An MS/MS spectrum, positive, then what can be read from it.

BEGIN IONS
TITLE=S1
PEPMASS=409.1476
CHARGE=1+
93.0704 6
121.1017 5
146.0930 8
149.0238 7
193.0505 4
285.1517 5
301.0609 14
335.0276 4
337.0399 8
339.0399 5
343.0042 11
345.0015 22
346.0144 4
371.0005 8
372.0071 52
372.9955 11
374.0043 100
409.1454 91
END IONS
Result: Ion formula probably C18H26NaO9+. Another ion of the same compound would help confirm this. Much of the strong signal is not assigned to this ion. Elutes at 632 s.

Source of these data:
Source given for the study: environmental samples
Mass spectrometer: Q Exactive
Study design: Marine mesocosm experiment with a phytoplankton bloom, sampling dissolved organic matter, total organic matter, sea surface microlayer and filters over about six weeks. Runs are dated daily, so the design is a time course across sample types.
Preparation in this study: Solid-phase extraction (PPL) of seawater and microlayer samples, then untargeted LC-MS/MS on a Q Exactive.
Run details: setting: seaspray mesocosm; extract: solid-phase extraction (PPL); material: total organic matter
Data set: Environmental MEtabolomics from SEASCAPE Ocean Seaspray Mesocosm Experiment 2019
